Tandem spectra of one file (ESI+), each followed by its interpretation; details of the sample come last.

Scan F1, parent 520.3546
57.0704 (41) (C4H9+)
88.1213 (41)
89.0599 (69)
176.8425 (50)
248.1039 (47) (C10H19NO4P+)
251.0468 (406) (C12H12O4P+)
307.1083 (698) (C16H20O4P+)
363.1722 (1000) (C20H28O4P+)
364.1771 (78)
367.9293 (52)
419.2346 (556) (C24H36O4P+)
455.5153 (62)
475.2988 (234) (C28H44O4P+ (C2H7N lost))
492.4038 (72)
503.1279 (61)
Result: Tentatively bis(2,4-ditert-butylphenyl) ethyl phosphate, CCOP(=O)(Oc1ccc(C(C)(C)C)cc1C(C)(C)C)Oc1ccc(C(C)(C)C)cc1C(C)(C)C (C30H47O4P, [M+NH4]+). (p = 0.64). It comes off at 463 s.
Ranked candidates for C30H47O4P [M+NH4]+: bis(2,4-ditert-butylphenyl) ethyl phosphate, CCOP(=O)(Oc1ccc(C(C)(C)C)cc1C(C)(C)C)Oc1ccc(C(C)(C)C)cc1C(C)(C)C (0.64); other (0.36)

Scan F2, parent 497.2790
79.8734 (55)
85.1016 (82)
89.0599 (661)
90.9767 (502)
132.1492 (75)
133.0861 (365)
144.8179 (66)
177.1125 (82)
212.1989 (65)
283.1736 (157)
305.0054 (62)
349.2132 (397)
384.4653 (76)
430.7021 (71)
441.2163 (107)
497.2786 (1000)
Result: The ion is C28H43NaO4P+. This ion alone may not settle the call. It comes off at 463 s.

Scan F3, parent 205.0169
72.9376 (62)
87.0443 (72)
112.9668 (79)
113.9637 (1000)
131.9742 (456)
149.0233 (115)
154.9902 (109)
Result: Reads as inorganic or metal-containing ion. (p = 0.80). It comes off at 464 s.

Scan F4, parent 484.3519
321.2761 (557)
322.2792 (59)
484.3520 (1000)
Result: Best ion formula, uncertain: C25H52NNaO4P+. A better scan would help confirm this. It comes off at 464 s.

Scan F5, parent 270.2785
57.0703 (217) (C4H9+)
71.0858 (283) (C5H11+)
75.0502 (21)
80.9479 (31)
83.0858 (53) (C6H11+)
91.9776 (26)
109.1016 (28) (C8H13+)
110.0669 (24)
124.8511 (22)
158.1543 (329) (C9H20NO+)
174.7840 (29)
184.8894 (94)
228.2322 (288) (C14H30NO+ (C3H6 lost))
251.2036 (26)
270.2791 (1000) (C17H36NO+ (precursor))
Result: Ion C17H36NO+, likely [M+H]+ of C17H35NO; structure open. (p = 0.89). It comes off at 465 s.
Ranked candidates for C17H35NO [M+H]+: N-octylnonanamide, CCCCCCCCNC(=O)CCCCCCCC (0.14); N,N-bis(2-ethylhexyl)formamide, CCCCC(CC)CN(C=O)CC(CC)CCCC (0.12); N,N-dioctylformamide, CCCCCCCCN(C=O)CCCCCCCC (0.04); 7-methyl-N-octyloctanamide, CCCCCCCCNC(=O)CCCCCC(C)C (0.04); other (0.66)

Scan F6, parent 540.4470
57.0703 (225) (C4H9+)
71.0859 (277) (C5H11+)
85.1013 (188) (C6H13+)
87.0444 (41) (C4H7O2+)
89.0597 (1000)
133.0859 (605)
177.1123 (170)
523.4201 (44) (C28H59O8+ (NH3 lost))
Result: [M+NH4]+ of C28H58O8; a weak lead is CCCCCCCCCCCCCCOCCOCCOCCOCCOCCOCCOCCO or something close to it. Likely class: Organooxygen compounds. (p = 0.63). It comes off at 465 s.
Ranked candidates for C28H58O8 [M+NH4]+: CCCCCCCCCCCCCCOCCOCCOCCOCCOCCOCCOCCO (0.63); other (0.37)

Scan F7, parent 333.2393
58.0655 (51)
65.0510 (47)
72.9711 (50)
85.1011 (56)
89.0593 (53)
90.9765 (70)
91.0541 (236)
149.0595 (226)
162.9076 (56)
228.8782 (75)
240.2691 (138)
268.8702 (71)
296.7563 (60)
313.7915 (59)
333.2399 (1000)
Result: The ion is C19H34NaO3+. This ion alone may not settle the call. It comes off at 466 s.

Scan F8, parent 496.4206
57.0704 (232) (C4H9+)
71.0858 (244) (C5H11+)
85.1015 (149) (C6H13+)
89.0597 (1000)
133.0860 (457)
177.1123 (133)
283.1748 (127) (C12H27O7+)
441.2147 (83)
479.3940 (41) (C26H55O7+ (NH3 lost))
Result: [M+NH4]+ of C26H54O7; a weak lead is 3,6,9,12,15,18-Hexaoxadotriacontan-1-ol, CCCCCCCCCCCCCCOCCOCCOCCOCCOCCOCCO or something close to it. Likely class: Organooxygen compounds. (p = 0.58). It comes off at 466 s.
Ranked candidates for C26H54O7 [M+NH4]+: 3,6,9,12,15,18-Hexaoxadotriacontan-1-ol, CCCCCCCCCCCCCCOCCOCCOCCOCCOCCOCCO (0.58); other (0.42)

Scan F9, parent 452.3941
57.0704 (282) (C4H9+)
71.0857 (249) (C5H11+)
73.0648 (43) (C4H9O+)
85.1011 (143) (C6H13+)
89.0597 (1000)
133.0858 (524)
177.1126 (43)
239.1498 (199) (C10H23O6+)
435.3687 (112) (C24H51O6+ (NH3 lost))
Result: [M+NH4]+ of C24H50O6; a weak lead is CCCCCCCCCCCCCCOCCOCCOCCOCCOCCO or something close to it. Likely class: Organooxygen compounds. (p = 0.54). It comes off at 467 s.
Ranked candidates for C24H50O6 [M+NH4]+: CCCCCCCCCCCCCCOCCOCCOCCOCCOCCO (0.54); other (0.46)

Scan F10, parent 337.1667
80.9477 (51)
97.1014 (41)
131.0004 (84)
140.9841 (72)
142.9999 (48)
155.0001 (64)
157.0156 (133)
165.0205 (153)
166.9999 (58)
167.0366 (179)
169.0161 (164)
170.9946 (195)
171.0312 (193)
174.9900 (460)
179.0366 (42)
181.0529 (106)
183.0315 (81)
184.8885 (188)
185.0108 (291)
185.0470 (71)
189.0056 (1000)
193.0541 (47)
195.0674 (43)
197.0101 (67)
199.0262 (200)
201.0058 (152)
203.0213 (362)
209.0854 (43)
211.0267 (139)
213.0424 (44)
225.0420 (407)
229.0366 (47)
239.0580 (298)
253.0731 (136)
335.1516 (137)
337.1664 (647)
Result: Reads as metal adduct ion. (p = 0.88). It comes off at 467 s.

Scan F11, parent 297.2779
55.0547 (82) (C4H7+)
57.0340 (74) (C3H5O+)
57.0704 (232) (C4H9+)
67.0545 (184) (C5H7+)
69.0700 (314) (C5H9+)
71.0859 (77) (C5H11+)
80.9480 (175)
81.0701 (219) (C6H9+)
83.0856 (246) (C6H11+)
85.0648 (98) (C5H9O+)
88.0709 (38)
90.9761 (50)
95.0856 (382) (C7H11+)
97.1012 (241) (C7H13+)
107.0854 (80) (C8H11+)
109.1012 (324) (C8H13+)
111.1165 (63) (C8H15+)
121.1012 (100) (C9H13+)
123.1173 (145) (C9H15+)
132.0013 (43)
135.1170 (183) (C10H15+)
149.1331 (65) (C11H17+)
163.1474 (89) (C12H19+)
232.9283 (81)
256.2628 (283)
279.2307 (51)
280.8141 (50)
297.2784 (1000) (C19H37O2+ (precursor))
Result: Ion C19H37O2+, likely [M+H]+ of C19H36O2; structure open. (p = 0.74). It comes off at 467 s.

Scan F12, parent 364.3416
57.0702 (293) (C4H9+)
71.0858 (274) (C5H11+)
73.0287 (351) (C3H5O2+)
80.9481 (166)
85.1013 (249) (C6H13+)
89.0597 (967)
90.9767 (278)
133.0856 (221)
149.0239 (43)
151.0964 (1000) (C6H15O4+)
183.8203 (47)
184.8883 (53)
314.2861 (48)
357.9477 (46)
Result: [M+NH4]+ of C20H42O4; a weak lead is 2-[2-(2-tetradecoxyethoxy)ethoxy]ethanol, CCCCCCCCCCCCCCOCCOCCOCCO or something close to it. Likely class: Organooxygen compounds. (p = 0.70). It comes off at 468 s.
Ranked candidates for C20H42O4 [M+NH4]+: 2-[2-(2-tetradecoxyethoxy)ethoxy]ethanol, CCCCCCCCCCCCCCOCCOCCOCCO (0.70); other (0.30)

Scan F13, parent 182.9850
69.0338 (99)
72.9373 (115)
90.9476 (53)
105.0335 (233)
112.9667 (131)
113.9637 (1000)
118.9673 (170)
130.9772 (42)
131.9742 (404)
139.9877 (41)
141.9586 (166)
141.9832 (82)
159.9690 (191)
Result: Reads as inorganic or metal-containing ion. (p = 0.80). It comes off at 468 s.

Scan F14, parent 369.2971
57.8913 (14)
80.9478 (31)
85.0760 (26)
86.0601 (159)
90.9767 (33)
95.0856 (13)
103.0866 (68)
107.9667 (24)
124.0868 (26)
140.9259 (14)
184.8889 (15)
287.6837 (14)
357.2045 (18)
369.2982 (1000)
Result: The ion is C20H42NaO4+. This ion alone may not settle the call. It comes off at 470 s.

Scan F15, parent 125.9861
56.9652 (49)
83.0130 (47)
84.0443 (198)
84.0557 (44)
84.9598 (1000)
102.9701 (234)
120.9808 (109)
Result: Likely calcium adduct ion: CaC3H4NO2+. (p = 0.65). It comes off at 471 s.

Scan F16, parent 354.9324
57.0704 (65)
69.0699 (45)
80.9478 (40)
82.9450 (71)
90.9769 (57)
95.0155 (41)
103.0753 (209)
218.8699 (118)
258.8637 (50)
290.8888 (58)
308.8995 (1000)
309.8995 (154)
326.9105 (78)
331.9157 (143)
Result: Reads as inorganic or metal-containing ion. (p = 0.80). It comes off at 472 s.

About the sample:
Sample origin: Mus musculus
Acquired on: Q Exactive
Preparation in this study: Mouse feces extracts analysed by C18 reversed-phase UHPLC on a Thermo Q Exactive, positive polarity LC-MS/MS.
Genotype: Fpr1 knockout
Medium: high-fat diet
Material: feces
Project: SEED - Fpr1
